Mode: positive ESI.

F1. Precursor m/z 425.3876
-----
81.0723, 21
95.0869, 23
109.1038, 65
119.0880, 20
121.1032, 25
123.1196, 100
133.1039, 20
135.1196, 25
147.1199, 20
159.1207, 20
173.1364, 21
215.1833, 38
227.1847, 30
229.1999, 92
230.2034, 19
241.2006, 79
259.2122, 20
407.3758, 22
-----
Mass differences fit H2O to 407.3758. Low-mass fragments fit 121.1032 C9H13+, 95.0869 C7H11+. RT 8.6 min.

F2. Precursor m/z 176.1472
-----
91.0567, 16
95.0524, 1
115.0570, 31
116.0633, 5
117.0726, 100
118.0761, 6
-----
Candidate ion formulas, none certain: C9H22NS+ (score 0.64, explains 55%). The first would be C9H21NS as [M+H]+. If C9H22NS+: assigned ions: 117.0726 C6H13S+, 91.0567 C4H11S+. Mass differences fit C3H9N to 117.0726. RT 2.5 min.

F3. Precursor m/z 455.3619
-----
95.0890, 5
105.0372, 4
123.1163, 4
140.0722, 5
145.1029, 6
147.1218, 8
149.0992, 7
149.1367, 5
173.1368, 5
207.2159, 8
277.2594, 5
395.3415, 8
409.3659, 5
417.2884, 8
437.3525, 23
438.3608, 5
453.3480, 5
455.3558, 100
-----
Mass differences fit H2O to 437.3525, C2H4O2 to 395.3415. RT 8.4 min.

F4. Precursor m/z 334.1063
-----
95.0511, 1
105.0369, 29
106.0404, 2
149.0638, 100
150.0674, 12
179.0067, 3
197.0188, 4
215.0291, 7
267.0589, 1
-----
Candidate ion formulas, none certain: C12H20N3O6S+ (score 0.19, explains 94%). RT 4.4 min.

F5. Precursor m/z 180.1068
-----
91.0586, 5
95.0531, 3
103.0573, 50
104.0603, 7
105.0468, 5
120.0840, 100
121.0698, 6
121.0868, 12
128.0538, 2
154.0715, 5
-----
Candidate ion formulas, none certain: C7H18NO2S+ (score 0.28, explains 66%). RT 2.7 min.

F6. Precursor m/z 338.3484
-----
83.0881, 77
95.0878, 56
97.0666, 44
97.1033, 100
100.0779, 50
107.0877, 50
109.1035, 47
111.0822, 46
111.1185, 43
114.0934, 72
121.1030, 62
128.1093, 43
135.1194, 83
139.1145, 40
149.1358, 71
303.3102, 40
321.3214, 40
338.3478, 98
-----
Mass differences fit NH3 to 321.3214, H2O + NH3 to 303.3102. Low-mass fragments fit 121.1030 C9H13+, 114.0934 C6H12NO+, 111.1185 C8H15+, 111.0822 C7H11O+, 97.0666 C6H9O+. RT 9.2 min.

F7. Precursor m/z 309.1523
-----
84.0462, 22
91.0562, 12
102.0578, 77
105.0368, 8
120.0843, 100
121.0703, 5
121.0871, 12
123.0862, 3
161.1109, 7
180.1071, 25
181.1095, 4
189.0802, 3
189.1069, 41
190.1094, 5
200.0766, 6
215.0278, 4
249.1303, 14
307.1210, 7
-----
Mass differences fit C2H4O2 to 249.1303, C5H7NO3 to 180.1071. Low-mass fragments fit 84.0462 C4H6NO+. Often a marker: 84.0462 (glutamate or glutamine fragment); isomers are possible. RT 2.9 min.

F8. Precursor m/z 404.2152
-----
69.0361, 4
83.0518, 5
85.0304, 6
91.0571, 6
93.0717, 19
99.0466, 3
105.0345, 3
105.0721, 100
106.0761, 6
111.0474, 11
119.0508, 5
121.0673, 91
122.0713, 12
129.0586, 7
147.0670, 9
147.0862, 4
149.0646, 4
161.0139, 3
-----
Low-mass fragments fit 93.0717 C7H9+, 85.0304 C4H5O2+. RT 5.3 min.

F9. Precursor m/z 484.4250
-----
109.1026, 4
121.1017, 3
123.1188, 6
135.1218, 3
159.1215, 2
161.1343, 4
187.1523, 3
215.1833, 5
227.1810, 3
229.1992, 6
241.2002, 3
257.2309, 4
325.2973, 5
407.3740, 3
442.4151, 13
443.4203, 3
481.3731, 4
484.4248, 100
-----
Mass differences fit C2H2O to 442.4151. Low-mass fragments fit 123.1188 C9H15+, 109.1026 C8H13+. RT 9.2 min.

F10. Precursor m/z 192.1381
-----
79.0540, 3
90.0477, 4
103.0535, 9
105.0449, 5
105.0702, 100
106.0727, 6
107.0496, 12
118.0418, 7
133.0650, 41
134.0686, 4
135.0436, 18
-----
Candidate ion formulas, none certain: C12H18NO+ (score 0.75, explains 73%). The first would be C12H17NO as [M+H]+. If C12H18NO+: assigned ions: 133.0650 C9H9O+, 107.0496 C7H7O+, 105.0702 C8H9+, 103.0535 C8H7+. Mass differences fit C3H9N to 133.0650. RT 0.5 min.

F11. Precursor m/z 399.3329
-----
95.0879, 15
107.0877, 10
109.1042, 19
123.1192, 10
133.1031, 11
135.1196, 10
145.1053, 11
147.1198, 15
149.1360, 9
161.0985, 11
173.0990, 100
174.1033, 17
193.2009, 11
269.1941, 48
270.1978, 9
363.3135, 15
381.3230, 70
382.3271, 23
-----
Mass differences fit H2O to 381.3230, 2 H2O to 363.3135. RT 9.1 min.

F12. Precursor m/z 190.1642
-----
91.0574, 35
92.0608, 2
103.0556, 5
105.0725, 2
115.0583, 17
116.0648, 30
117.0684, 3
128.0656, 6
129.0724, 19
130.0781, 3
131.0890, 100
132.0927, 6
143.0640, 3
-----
Candidate ion formulas, none certain: C10H24NS+ (score 0.17, explains 58%). RT 3.2 min.

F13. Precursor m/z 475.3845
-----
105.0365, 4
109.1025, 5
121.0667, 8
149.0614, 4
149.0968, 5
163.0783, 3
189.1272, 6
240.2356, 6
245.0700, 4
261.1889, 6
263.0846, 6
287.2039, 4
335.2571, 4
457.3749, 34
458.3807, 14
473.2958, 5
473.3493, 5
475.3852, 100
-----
Tentative composition C30H51O4+. This scan alone may not settle the call. RT 5.9 min.

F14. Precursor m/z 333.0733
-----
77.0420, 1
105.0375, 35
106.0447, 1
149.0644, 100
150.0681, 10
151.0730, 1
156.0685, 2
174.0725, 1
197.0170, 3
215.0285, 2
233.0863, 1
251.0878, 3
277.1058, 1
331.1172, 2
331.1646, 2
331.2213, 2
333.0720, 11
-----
Candidate ion formulas, none certain: C12H17N2O7S+ (score 0.12, explains 89%). RT 3.9 min.

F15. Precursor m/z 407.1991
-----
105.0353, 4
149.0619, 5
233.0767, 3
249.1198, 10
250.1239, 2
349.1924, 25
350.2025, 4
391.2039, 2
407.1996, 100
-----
Candidate ion formulas, none certain: C21H31N2O4S+ (score 0.10, explains 100%). RT 2.9 min.

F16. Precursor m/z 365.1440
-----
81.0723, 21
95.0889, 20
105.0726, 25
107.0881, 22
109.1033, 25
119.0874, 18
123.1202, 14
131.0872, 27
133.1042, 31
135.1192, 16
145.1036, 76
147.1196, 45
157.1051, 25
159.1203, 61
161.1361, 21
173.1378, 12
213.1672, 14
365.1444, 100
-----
Low-mass fragments fit 109.1033 C8H13+. RT 8.8 min.

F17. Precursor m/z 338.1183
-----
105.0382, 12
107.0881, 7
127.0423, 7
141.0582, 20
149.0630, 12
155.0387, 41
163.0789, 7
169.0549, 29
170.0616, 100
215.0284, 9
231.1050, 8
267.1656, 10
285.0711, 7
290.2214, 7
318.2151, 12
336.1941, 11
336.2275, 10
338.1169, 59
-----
Candidate ion formulas, none certain: C15H20N3O4S+ (score 0.14, explains 68%). RT 3.6 min.

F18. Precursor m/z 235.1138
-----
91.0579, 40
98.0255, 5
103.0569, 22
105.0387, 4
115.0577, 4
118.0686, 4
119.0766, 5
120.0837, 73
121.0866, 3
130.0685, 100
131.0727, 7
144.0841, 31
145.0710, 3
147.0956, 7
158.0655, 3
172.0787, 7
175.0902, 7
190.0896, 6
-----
Candidate ion formulas, none certain: C9H19N2O3S+ (score 0.11, explains 95%). RT 2.7 min.

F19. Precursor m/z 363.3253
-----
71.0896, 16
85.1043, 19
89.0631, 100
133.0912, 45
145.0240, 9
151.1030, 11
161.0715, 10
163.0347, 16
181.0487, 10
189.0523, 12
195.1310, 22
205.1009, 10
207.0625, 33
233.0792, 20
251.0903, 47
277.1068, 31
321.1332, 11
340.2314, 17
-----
Tentative composition C22H44NaO2+. This ion alone may not settle the call. Much of the strong signal is not assigned to this ion. RT 7.4 min.

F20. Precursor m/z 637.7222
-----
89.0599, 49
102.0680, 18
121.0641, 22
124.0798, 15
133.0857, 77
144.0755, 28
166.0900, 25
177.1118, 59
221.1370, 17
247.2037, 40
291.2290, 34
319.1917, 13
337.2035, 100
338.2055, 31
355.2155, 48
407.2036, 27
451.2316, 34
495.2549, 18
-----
Low-mass fragments fit 144.0755 C5H10N3O2+, 89.0599 C4H9O2+. Often a marker: 89.0599 (polyethylene glycol unit); isomers are possible. RT 6.9 min.

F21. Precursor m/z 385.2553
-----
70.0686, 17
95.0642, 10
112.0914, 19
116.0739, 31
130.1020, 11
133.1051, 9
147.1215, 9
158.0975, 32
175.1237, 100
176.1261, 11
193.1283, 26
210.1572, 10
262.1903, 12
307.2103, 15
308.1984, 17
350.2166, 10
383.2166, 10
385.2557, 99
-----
Likely formula C17H32N6O4 ([M+H]+, ion C17H33N6O4+). (p = 0.75). RT 4.2 min.
Fragment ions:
m/z 385.2557 C17H33N6O4+ precursor
m/z 350.2166 C17H28N5O3+ (H2O + NH3 lost)
m/z 308.1984 C16H26N3O3+ (CH7N3O lost)
m/z 307.2103 C11H27N6O4+ (C6H6 lost)
m/z 210.1572 C6H20N5O3+
m/z 193.1283 C6H17N4O3+
m/z 175.1237 C11H15N2+
m/z 158.0975 C11H12N+

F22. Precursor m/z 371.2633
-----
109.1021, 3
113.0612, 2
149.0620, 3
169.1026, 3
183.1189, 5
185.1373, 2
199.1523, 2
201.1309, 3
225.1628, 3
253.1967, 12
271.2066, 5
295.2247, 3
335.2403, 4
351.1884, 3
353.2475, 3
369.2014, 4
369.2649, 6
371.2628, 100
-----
Mass differences fit 2 H2O to 335.2403. Low-mass fragments fit 109.1021 C8H13+. RT 5.9 min.

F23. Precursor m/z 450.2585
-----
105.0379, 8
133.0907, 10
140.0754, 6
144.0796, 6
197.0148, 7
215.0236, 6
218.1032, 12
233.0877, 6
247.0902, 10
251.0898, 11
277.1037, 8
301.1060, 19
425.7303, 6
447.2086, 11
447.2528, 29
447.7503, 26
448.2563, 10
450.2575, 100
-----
Tentative composition C21H37N3NaO6+. This ion alone may not settle the call. RT 3.8 min.

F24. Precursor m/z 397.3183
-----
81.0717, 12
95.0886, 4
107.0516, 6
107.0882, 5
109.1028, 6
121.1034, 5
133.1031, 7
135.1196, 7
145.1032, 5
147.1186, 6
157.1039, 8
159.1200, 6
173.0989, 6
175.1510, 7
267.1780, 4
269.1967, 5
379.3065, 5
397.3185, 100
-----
Mass differences fit H2O to 379.3065. Low-mass fragments fit 109.1028 C8H13+, 81.0717 C6H9+. RT 8.5 min.

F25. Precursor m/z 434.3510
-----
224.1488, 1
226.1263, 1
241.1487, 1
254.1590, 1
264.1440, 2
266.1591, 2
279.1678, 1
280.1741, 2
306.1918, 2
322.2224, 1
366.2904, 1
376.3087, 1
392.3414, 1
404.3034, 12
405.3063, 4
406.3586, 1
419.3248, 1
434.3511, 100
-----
Candidate ion formulas, none certain: C23H48NO6+ (score 0.20, explains 89%). Mass differences fit C2H2O to 392.3414. RT 9.1 min.

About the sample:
Source: Homo sapiens
Mass spectrometer: maXis
Preparation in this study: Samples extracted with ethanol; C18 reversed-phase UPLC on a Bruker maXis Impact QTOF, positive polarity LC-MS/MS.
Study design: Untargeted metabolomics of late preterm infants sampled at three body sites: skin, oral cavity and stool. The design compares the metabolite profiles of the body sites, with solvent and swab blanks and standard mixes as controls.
Clinical group: healthy late preterm infant
Material: feces
Method: C18 RP-UPLC maXis Impact positive mode
Tags: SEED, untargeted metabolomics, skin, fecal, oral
